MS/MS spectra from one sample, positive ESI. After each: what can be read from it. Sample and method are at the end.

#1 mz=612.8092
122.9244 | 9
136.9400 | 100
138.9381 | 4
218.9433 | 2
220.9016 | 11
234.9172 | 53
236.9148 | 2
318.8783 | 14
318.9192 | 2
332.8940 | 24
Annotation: Reads as inorganic or metal-containing ion. Retention time: 9.9 min. Collision energy 35.

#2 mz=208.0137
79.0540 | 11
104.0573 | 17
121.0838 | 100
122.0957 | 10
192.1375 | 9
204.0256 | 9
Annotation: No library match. No confident formula. Retention time: 10.0 min. Collision energy 35.

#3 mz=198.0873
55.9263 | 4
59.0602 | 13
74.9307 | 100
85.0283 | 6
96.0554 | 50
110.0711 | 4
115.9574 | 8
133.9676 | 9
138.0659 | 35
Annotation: Best ion formula, uncertain: C8H12N3O3+. The call may need more than this one scan. Much of the strong signal is not assigned to this ion. Retention time: 9.2 min. Collision energy 35.

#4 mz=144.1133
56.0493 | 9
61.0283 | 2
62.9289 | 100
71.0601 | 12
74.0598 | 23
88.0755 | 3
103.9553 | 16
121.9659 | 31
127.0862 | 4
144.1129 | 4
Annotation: Best ion formula, uncertain: C6H14N3O+. The call may need more than this one scan. Much of the strong signal is not assigned to this ion. Retention time: 9.4 min. Collision energy 35.

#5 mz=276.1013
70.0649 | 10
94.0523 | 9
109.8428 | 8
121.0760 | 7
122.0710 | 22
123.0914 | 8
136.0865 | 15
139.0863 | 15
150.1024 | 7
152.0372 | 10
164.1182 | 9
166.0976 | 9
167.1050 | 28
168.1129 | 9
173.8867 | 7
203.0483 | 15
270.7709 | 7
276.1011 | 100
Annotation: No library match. Formula candidates: C10H18N3O4S+ (score 0.87, explains 75%). Top candidate: [M+H]+ of C10H17N3O4S. Assuming C10H18N3O4S+: main product ions: 203.0483 C7H11N2O3S+, 168.1129 C8H14N3O+, 166.0976 C8H12N3O+, 164.1182 C9H14N3+, 152.0372 C4H10NO3S+, 150.1024 C8H12N3+, 139.0863 C7H11N2O+, 136.0865 C7H10N3+, 123.0914 C7H11N2+, 122.0710 C6H8N3+, 121.0760 C7H9N2+, 70.0649 C4H8N+. Retention time: 9.4 min. Collision energy 35.

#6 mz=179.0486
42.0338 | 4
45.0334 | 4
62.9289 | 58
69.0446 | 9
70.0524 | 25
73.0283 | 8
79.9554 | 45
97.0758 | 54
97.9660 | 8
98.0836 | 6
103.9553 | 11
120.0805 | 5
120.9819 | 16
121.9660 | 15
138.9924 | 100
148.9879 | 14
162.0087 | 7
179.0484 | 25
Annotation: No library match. No confident formula. Fragments with one fitting formula: 97.0758 C5H9N2+, 73.0283 C3H5O2+, 69.0446 C3H5N2+. The spectrum may be mixed. Retention time: 10.1 min. Collision energy 35.

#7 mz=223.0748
44.0493 | 12 = C2H6N+ (loss of C5H9NO4S)
45.0334 | 21 = C2H5O+ (loss of C5H10N2O3S)
56.9647 | 20
70.0650 | 18 = C4H8N+ (loss of C3H7NO4S)
73.0283 | 16 = C3H5O2+ (loss of C4H10N2O2S)
80.0920 | 10
87.0914 | 36 = C4H11N2+ (loss of C3H4O4S)
98.0597 | 9 = C5H8NO+ (loss of C2H7NO3S)
98.9751 | 100 = H3O4S+ (loss of C7H12N2)
99.0916 | 34 = C5H11N2+ (loss of C2H4O4S)
99.9784 | 32
116.9857 | 41
134.9966 | 15
140.0016 | 13 = C2H6NO4S+ (loss of C5H9N)
152.0374 | 9 = C4H10NO3S+ (loss of C3H5NO)
155.9323 | 9
195.0796 | 55 = C6H15N2O3S+ (loss of CO)
200.9078 | 10
Annotation: [M+H]+ of C7H14N2O4S, probably 2-(4-formylpiperazin-1-yl)ethanesulfonic acid, O=CN1CCN(CCS(=O)(=O)O)CC1. Retention time: 9.4 min. Collision energy 35.
Possible structures for C7H14N2O4S [M+H]+ (probability): 2-(4-formylpiperazin-1-yl)ethanesulfonic acid, O=CN1CCN(CCS(=O)(=O)O)CC1, p=0.72 | not listed, p=0.28

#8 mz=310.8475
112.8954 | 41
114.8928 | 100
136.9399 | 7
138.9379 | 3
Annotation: Reads as inorganic or metal-containing ion. Retention time: 9.9 min. Collision energy 35.

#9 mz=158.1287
42.0337 | 15 = C2H4N+ (loss of C5H12N2O)
44.0493 | 36 = C2H6N+ (loss of C5H10N2O)
45.0334 | 9 = C2H5O+ (loss of C5H11N3)
56.0493 | 8 = C3H6N+ (loss of C4H10N2O)
57.0697 | 9 = C4H9+ (loss of C3H7N3O)
58.0649 | 46 = C3H8N+ (loss of C4H8N2O)
67.0540 | 6 = C5H7+ (loss of C2H9N3O)
70.0649 | 56 = C4H8N+ (loss of C3H8N2O)
71.0602 | 48 = C3H7N2+ (loss of C4H9NO)
85.0647 | 7 = C5H9O+ (loss of C2H7N3)
88.0755 | 100 = C4H10NO+ (loss of C3H6N2)
95.0854 | 5
97.0758 | 44 = C5H9N2+ (loss of C2H7NO)
114.0910 | 12 = C6H12NO+ (loss of CH4N2)
115.0864 | 35 = C5H11N2O+ (loss of C2H5N)
129.1021 | 6 = C6H13N2O+ (loss of CH3N)
131.1176 | 24 = C6H15N2O+ (loss of HCN)
158.1285 | 54 = C7H16N3O+ (precursor)
Annotation: Ion C7H16N3O+, likely [M+H]+ of C7H15N3O; structure open. The spectrum may be mixed. Retention time: 10.1 min. Collision energy 35.

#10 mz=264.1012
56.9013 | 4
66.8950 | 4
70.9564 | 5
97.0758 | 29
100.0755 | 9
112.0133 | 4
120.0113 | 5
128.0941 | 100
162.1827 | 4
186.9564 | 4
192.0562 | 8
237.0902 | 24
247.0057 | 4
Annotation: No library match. Formula candidates: C9H18N3O4S+ (score 0.77, explains 66%). Top candidate: [M+H]+ of C9H17N3O4S. Assuming C9H18N3O4S+: fragments: 237.0902 C8H17N2O4S+, 120.0113 C3H6NO2S+, 100.0755 C5H10NO+, 97.0758 C5H9N2+. Losses from the precursor: HCN to 237.0902. Retention time: 8.4 min. Collision energy 35.

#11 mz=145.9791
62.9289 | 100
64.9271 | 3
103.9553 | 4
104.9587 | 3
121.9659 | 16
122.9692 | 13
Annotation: Reads as inorganic or metal-containing ion. The spectrum may be mixed. Retention time: 8.8 min. Collision energy 35.

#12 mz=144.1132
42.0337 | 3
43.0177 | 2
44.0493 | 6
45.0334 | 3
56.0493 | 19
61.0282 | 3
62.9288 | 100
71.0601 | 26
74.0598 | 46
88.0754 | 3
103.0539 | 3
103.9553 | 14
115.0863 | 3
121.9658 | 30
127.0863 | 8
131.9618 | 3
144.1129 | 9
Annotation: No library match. No confident formula. Fragments with one fitting formula: 127.0863 C6H11N2O+, 74.0598 C3H8NO+, 71.0601 C3H7N2+, 56.0493 C3H6N+, 44.0493 C2H6N+. Retention time: 9.8 min. Collision energy 35.

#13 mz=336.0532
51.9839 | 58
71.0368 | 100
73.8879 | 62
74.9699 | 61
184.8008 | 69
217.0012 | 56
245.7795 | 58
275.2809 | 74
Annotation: Reads as inorganic or metal-containing ion. Retention time: 8.7 min. Collision energy 35.

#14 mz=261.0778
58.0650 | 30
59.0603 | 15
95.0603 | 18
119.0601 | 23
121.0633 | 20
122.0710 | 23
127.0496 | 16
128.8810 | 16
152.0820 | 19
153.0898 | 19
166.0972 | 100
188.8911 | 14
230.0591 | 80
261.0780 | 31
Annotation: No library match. No confident formula. Fragments with one fitting formula: 122.0710 C6H8N3+, 119.0601 C7H7N2+, 95.0603 C5H7N2+, 59.0603 C2H7N2+, 58.0650 C3H8N+. Retention time: 8.5 min. Collision energy 35.

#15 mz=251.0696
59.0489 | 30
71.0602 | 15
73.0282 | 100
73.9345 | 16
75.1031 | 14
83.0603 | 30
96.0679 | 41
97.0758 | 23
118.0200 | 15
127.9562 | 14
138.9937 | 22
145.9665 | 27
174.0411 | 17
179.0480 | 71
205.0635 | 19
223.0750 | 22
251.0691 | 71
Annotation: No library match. Formula candidates: C8H15N2O5S+ (score 0.88, explains 70%). Top candidate: [M+H]+ of C8H14N2O5S. Assuming C8H15N2O5S+: peaks explained: 223.0750 C7H15N2O4S+, 205.0635 C7H13N2O3S+, 179.0480 C5H11N2O3S+, 97.0758 C5H9N2+, 83.0603 C4H7N2+, 73.0282 C3H5O2+, 71.0602 C3H7N2+, 59.0489 C3H7O+. Losses from the precursor: CO to 223.0750, CH2O2 to 205.0635. Retention time: 8.6 min. Collision energy 35.

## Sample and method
Organism or sample type: Homo sapiens
Acquired on: Thermo Orbitrap Fusion Lumos Tribrid
Health: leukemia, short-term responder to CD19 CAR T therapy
Treatment: untreated control
Material: CAR-T cells
Method: HILIC positive mode
Sample metadata: outcome: Short term responders
Project: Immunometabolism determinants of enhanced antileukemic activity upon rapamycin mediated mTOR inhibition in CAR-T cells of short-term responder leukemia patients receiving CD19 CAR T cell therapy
